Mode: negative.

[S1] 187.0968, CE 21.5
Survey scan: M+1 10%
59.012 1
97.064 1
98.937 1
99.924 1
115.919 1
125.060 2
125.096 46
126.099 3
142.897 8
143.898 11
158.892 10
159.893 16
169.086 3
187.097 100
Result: Likely inorganic or metal-containing ion. This scan alone may not settle the call. Estimated probability 0.78. tR 17.8 min.

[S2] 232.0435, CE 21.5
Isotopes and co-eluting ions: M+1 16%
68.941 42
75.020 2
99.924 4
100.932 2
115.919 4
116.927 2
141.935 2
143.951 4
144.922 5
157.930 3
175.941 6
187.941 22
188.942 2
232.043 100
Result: Likely inorganic or metal-containing ion. Estimated probability 0.80. tR 17.8 min.

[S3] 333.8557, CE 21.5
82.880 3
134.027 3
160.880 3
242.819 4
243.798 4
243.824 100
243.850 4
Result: Likely inorganic or metal-containing ion. This scan alone may not settle the call. Estimated probability 0.78. tR 17.8 min.

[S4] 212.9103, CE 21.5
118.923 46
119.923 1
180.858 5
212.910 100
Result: Likely inorganic or metal-containing ion. Estimated probability 0.80. tR 17.9 min.

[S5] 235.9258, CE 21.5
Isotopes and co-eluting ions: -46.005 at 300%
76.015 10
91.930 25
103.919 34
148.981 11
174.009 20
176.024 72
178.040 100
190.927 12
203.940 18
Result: Likely inorganic or metal-containing ion. Estimated probability 0.80. tR 17.8 min.

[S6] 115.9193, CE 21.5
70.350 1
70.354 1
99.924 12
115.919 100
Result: Likely inorganic or metal-containing ion. This scan alone may not settle the call. Estimated probability 0.78. tR 17.9 min.

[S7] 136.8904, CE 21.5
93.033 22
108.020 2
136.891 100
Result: Likely inorganic or metal-containing ion. This scan alone may not settle the call. Estimated probability 0.78. The spectrum may be mixed. tR 17.8 min.

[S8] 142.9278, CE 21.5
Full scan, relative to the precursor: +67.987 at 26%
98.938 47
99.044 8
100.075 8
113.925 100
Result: Likely inorganic or metal-containing ion. This scan alone may not settle the call. Estimated probability 0.78. tR 17.9 min.

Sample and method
Source: Solanum lycopersicum
Mass spectrometer: Thermo Q Exactive Plus Orbitrap
Sample: treatment: control (no waterlogging); method: C30 reversed phase, negative mode; material: roots; strain: Moneymaker; extract: isopropanol/chloroform/methanol lipid extraction; chromatography: Reversed phase; Thermo Accucore C30 (150 x 2.1mm,2.6um)
Dataset: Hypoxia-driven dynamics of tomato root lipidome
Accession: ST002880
